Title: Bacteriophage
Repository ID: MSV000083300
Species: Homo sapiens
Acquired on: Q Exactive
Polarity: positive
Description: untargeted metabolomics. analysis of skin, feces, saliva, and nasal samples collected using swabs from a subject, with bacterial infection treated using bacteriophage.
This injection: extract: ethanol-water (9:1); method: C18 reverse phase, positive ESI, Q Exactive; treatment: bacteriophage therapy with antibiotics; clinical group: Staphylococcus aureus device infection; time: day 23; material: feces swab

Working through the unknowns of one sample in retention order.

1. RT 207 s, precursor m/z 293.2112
247.0855 100
293.2112 88 C18H29O3+ precursor
127.1118 70 C8H15O+
275.2007 51 C18H27O2+
107.0857 46 C8H11+
229.0748 44
155.1067 43 C9H15O2+
71.0495 41 C4H7O+
151.1119 41 C10H15O+
123.0805 40 C8H11O+
189.1276 38 C13H17O+
149.0963 37 C10H13O+
125.0962 36 C8H13O+
95.0856 30 C7H11+
163.1119 30 C11H15O+
99.0806 27 C6H11O+
105.0700 26 C8H9+
93.0700 25 C7H9+
175.1486 24 C13H19+
121.1011 23 C9H13+
119.0857 23 C9H11+
81.0701 23 C6H9+
147.1170 22 C11H15+
193.1587 22 C13H21O+
137.0962 21 C9H13O+
133.1012 21 C10H13+
109.1015 20 C8H13+
165.1280 20 C11H17O+
-> The ion is C18H29O3+. Estimated probability 1.00.

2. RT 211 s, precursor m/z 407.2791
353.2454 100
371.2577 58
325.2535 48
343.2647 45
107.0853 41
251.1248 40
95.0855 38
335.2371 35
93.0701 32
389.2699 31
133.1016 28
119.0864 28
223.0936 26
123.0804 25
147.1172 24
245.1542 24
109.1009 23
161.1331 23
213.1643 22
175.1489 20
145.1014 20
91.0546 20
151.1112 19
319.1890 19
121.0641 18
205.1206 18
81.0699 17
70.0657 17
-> Precursor loses H2O to 389.2699, 2 H2O to 371.2577. Low-mass fragments fit 147.1172 C11H15+, 145.1014 C11H13+, 133.1016 C10H13+, 123.0804 C8H11O+, 109.1009 C8H13+, 107.0853 C8H11+, 95.0855 C7H11+, 93.0701 C7H9+, 91.0546 C7H7+, 81.0699 C6H9+, 70.0657 C4H8N+. Often a marker: 91.0546 (benzyl or tropylium), 70.0657 (proline immonium); isomers are possible. No confident formula. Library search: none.

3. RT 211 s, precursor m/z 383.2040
383.2051 100 C18H32NaO7+ precursor
99.0439 31 C5H7O2+
259.1215 27
123.0412 27 C5H8NaO2+
71.0495 15 C4H7O+
211.1435 13
365.1917 11
109.1011 9 C8H13+
95.0855 9 C7H11+
135.0802 8 C9H11O+
121.1010 7 C9H13+
267.1557 6
312.0624 6
247.0860 6
329.2442 6
95.0492 5 C6H7O+
223.0982 5
121.0656 5 C8H9O+
109.0652 5 C7H9O+
94.9697 5
67.0550 4 C5H7+
107.0852 4 C8H11+
62.9646 4
-> Tentative composition C18H32NaO7+. This ion alone may not settle the call. Estimated probability 0.81.

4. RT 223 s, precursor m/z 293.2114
293.2113 100 C18H29O3+ precursor
275.1997 47
81.0701 34 C6H9+
95.0856 31 C7H11+
151.1119 28 C10H15O+
93.0699 24 C7H9+
149.0963 21 C10H13O+
121.1013 20 C9H13+
109.1012 20 C8H13+
107.0855 20 C8H11+
67.0546 19 C5H7+
95.0492 16 C6H7O+
133.1013 16 C10H13+
163.1117 16 C11H15O+
119.0857 15 C9H11+
69.0703 15 C5H9+
79.0545 15 C6H7+
177.1275 14 C12H17O+
168.1021 13
153.0911 13 C9H13O2+
83.0857 13 C6H11+
91.0544 12 C7H7+
137.0961 12 C9H13O+
145.1014 12 C11H13+
147.1166 12 C11H15+
105.0699 12 C8H9+
55.0548 11 C4H7+
257.1895 11 C18H25O+
-> The ion is C18H29O3+. Class: Fatty Acyls. Estimated probability 1.00.

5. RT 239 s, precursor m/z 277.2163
277.2163 100 C18H29O2+ precursor
157.0836 53
93.0700 31 C7H9+
135.1168 30 C10H15+
107.0855 30 C8H11+
121.1012 26 C9H13+
149.1325 23 C11H17+
95.0855 23 C7H11+
81.0701 23 C6H9+
67.0546 18 C5H7+
79.0544 16 C6H7+
109.1013 15 C8H13+
119.0855 14 C9H11+
133.1011 14 C10H13+
147.1167 13 C11H15+
259.2059 13 C18H27O+
99.0805 11 C6H11O+
236.0986 11
105.0699 10 C8H9+
71.0858 9 C5H11+
69.0702 9 C5H9+
161.1323 8 C12H17+
241.1958 8 C18H25+
91.0543 8 C7H7+
83.0857 7 C6H11+
163.1116 7 C11H15O+
55.0547 7 C4H7+
109.0650 7 C7H9O+
-> The ion is C18H29O2+. Estimated probability 1.00.

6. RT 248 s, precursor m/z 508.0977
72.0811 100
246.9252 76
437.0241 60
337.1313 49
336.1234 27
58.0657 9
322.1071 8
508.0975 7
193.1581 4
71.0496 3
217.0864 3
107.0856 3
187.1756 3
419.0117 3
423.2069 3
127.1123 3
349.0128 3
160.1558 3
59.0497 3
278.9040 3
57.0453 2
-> Low-mass fragments fit 72.0811 C4H10N+, 58.0657 C3H8N+. No confident formula. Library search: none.

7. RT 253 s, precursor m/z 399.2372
109.1012 100 C8H13+
125.0961 74 C8H13O+
67.0546 64 C5H7+
399.2374 64 C21H35O7+ precursor
97.1012 64 C7H13+
189.1121 54 C9H17O4+
173.1173 25 C9H17O3+
83.0858 23 C6H11+
227.1278 23 C12H19O4+
107.0855 19 C8H11+
55.0548 16 C4H7+
81.0702 10 C6H9+
95.0854 9 C7H11+
171.1018 9 C9H15O3+
111.0804 8 C7H11O+
155.1065 8 C9H15O2+
93.0698 7 C7H9+
119.0855 7 C9H11+
91.0543 7 C7H7+
137.0961 6 C9H13O+
135.0803 6 C9H11O+
79.0543 6 C6H7+
143.1064 5 C8H15O2+
69.0338 5 C4H5O+
59.0496 4 C3H7O+
69.0702 4 C5H9+
153.0912 4 C9H13O2+
85.0648 4 C5H9O+
-> C21H35O7+; most likely C21H34O7 as [M+H]+. No structure assigned. Estimated probability 0.72.

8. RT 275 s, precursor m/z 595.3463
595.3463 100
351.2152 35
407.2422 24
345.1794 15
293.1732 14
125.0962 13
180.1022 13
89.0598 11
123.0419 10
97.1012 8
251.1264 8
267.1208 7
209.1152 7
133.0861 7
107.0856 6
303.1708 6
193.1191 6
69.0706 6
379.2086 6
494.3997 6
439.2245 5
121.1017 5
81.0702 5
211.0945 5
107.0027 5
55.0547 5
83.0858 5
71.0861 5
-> Low-mass fragments fit 133.0861 C6H13O3+, 125.0962 C8H13O+, 121.1017 C9H13+, 107.0856 C8H11+, 97.1012 C7H13+, 89.0598 C4H9O2+, 83.0858 C6H11+, 81.0702 C6H9+, 71.0861 C5H11+, 55.0547 C4H7+. Often a marker: 133.0861 (polyethylene glycol unit), 89.0598 (polyethylene glycol unit); isomers are possible. No confident formula. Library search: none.

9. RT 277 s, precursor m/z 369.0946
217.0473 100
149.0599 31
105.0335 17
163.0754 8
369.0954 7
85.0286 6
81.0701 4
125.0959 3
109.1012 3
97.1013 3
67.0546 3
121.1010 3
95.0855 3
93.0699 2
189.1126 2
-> Ranked ion formulas (unconfirmed): C13H22O10P+, score 0.65; C18H18NaO7+, score 0.28. Assuming C13H22O10P+: fragment formulas: 217.0473 C5H14O7P+, 163.0754 C10H11O2+, 149.0599 C9H9O2+, 105.0335 C7H5O+, 85.0286 C4H5O2+. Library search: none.

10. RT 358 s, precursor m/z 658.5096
89.0598 100 C4H9O2+
133.0859 65 C6H13O3+
71.0858 30 C5H11+
57.0704 30 C4H9+
85.1013 22 C6H13+
177.1123 16 C8H17O4+
117.0911 7 C6H13O2+
87.0440 7 C4H7O2+
73.0650 6 C4H9O+
183.2106 4
459.2799 4
131.0702 3
99.1169 3
221.1387 3
69.0703 2
97.1013 2
271.2635 2
83.0857 2
107.0704 2
127.1486 2
113.1327 2
-> Tentatively C13-Alcohol-10-ethoxylate, CCCCCCCCCCCCCOCCOCCOCCOCCOCCOCCOCCOCCOCCOCCO or a related isomer (C33H68O11, [M+NH4]+). Estimated probability 0.53.
Candidates for C33H68O11 [M+NH4]+, with the chance of each: C13-Alcohol-10-ethoxylate, CCCCCCCCCCCCCOCCOCCOCCOCCOCCOCCOCCOCCOCCOCCO, p=38% | CC(C)CCCCCCCCCCOCCOCCOCCOCCOCCOCCOCCOCCOCCOCCO, p=4% | not listed, p=58%

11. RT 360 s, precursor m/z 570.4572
89.0598 100 C4H9O2+
133.0859 65 C6H13O3+
71.0858 31 C5H11+
57.0704 28 C4H9+
177.1121 21 C8H17O4+
85.1013 20 C6H13+
371.2276 11 C16H35O9+
87.0442 5 C4H7O2+
117.0910 4 C6H13O2+
73.0651 4 C4H9O+
553.4300 4 C29H61O9+
183.2110 3
99.1167 3
113.1327 3
69.0701 3
283.1763 3
221.1389 2
107.0701 2
327.2021 2
97.1013 2
-> Tentatively CCCCCCCCCCCCCOCCOCCOCCOCCOCCOCCOCCOCCO or a related isomer (C29H60O9, [M+NH4]+). Estimated probability 0.52.
Candidates for C29H60O9 [M+NH4]+, with the chance of each: CCCCCCCCCCCCCOCCOCCOCCOCCOCCOCCOCCOCCO, p=41% | CC(C)CCCCCCCCCCOCCOCCOCCOCCOCCOCCOCCOCCO, p=10% | not listed, p=49%

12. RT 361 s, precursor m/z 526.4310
89.0598 100
133.0859 64
71.0858 29 C5H11+
57.0704 28 C4H9+
327.2014 19 C14H31O8+
177.1122 19
85.1013 19 C6H13+
509.4042 7 C27H57O8+
283.1744 4
183.2109 3
99.1167 3
73.0651 3
117.0909 3
221.1384 3
239.1490 3
87.0440 3
113.1322 3
107.0703 2
69.0703 2
83.0857 2
-> Tentatively CCCCCCCCCCCCCOCCOCCOCCOCCOCCOCCOCCO or a related isomer (C27H56O8, [M+NH4]+). Class: Organooxygen compounds. Estimated probability 0.69.
Candidates for C27H56O8 [M+NH4]+, with the chance of each: CCCCCCCCCCCCCOCCOCCOCCOCCOCCOCCOCCO, p=69% | CC(C)CCCCCCCCCCOCCOCCOCCOCCOCCOCCOCCO, p=4% | not listed, p=27%

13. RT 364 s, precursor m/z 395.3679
395.3677 100 C29H47+ precursor
159.1169 45 C12H15+
105.0699 26 C8H9+
95.0856 23 C7H11+
81.0701 20 C6H9+
145.1011 19 C11H13+
173.1326 18 C13H17+
133.1012 17 C10H13+
147.1167 16 C11H15+
69.0702 16 C5H9+
109.1012 14 C8H13+
161.1326 14 C12H17+
71.0858 13 C5H11+
255.2109 13 C19H27+
213.1638 13 C16H21+
107.0856 12 C8H11+
57.0704 12 C4H9+
135.1166 11 C10H15+
97.1012 11 C7H13+
121.1012 11 C9H13+
187.1482 10 C14H19+
201.1635 10 C15H21+
83.0857 10 C6H11+
131.0855 10 C10H11+
85.1012 10 C6H13+
149.1325 9 C11H17+
199.1481 9 C15H19+
119.0856 9 C9H11+
-> C29H47+; most likely C29H50O2 as [M+H-2H2O]+. No structure assigned. Estimated probability 0.86.

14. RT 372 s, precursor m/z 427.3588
165.0912 100 C10H13O2+
203.1068 36 C13H15O2+
69.0703 20 C5H9+
83.0858 15 C6H11+
81.0701 13 C6H9+
95.0858 13 C7H11+
109.1014 12 C8H13+
97.1014 11 C7H13+
189.0906 11 C12H13O2+
57.0704 11 C4H9+
149.0959 10 C10H13O+
107.0856 9 C8H11+
191.1065 8 C12H15O2+
205.1222 8 C13H17O2+
71.0861 7 C5H11+
111.1172 6 C8H15+
231.1394 6
145.1020 6 C11H13+
123.1172 6 C9H15+
133.1019 6 C10H13+
135.1178 6 C10H15+
121.1016 5 C9H13+
409.3495 5
55.0550 4 C4H7+
159.1173 4 C12H15+
93.0702 4 C7H9+
85.1014 4 C6H13+
217.1231 4 C14H17O2+
-> C29H47O2+; most likely C29H46O2 as [M+H]+. No structure assigned. Estimated probability 0.81.
Candidates for C29H46O2 [M+H]+, with the chance of each: CC(C)=CCCC(C)=CCCC(C)CCCC1(C)CCc2c(C)c(O)c(C)c(C)c2O1, p=49% | not listed, p=51%

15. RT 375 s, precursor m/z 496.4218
89.0598 100
133.0859 57
71.0859 39 C5H11+
57.0704 37 C4H9+
85.1014 29 C6H13+
283.1758 21 C12H27O7+
177.1127 17
103.0754 14 C5H11O2+
479.3935 12 C26H55O7+
59.0496 10 C3H7O+
184.0737 9
73.0651 7 C4H9O+
147.1012 6 C7H15O3+
104.1070 6
151.0968 4 C6H15O4+
215.0378 4
81.0703 4 C6H9+
221.1380 4
69.0705 4 C5H9+
469.0609 4
98.9840 4
349.0735 4
95.9907 4
107.0853 4
-> Tentatively 3,6,9,12,15,18-Hexaoxadotriacontan-1-ol, CCCCCCCCCCCCCCOCCOCCOCCOCCOCCOCCO or a related isomer (C26H54O7, [M+NH4]+). Estimated probability 0.57.
Candidates for C26H54O7 [M+NH4]+, with the chance of each: 3,6,9,12,15,18-Hexaoxadotriacontan-1-ol, CCCCCCCCCCCCCCOCCOCCOCCOCCOCCOCCO, p=57% | not listed, p=43%
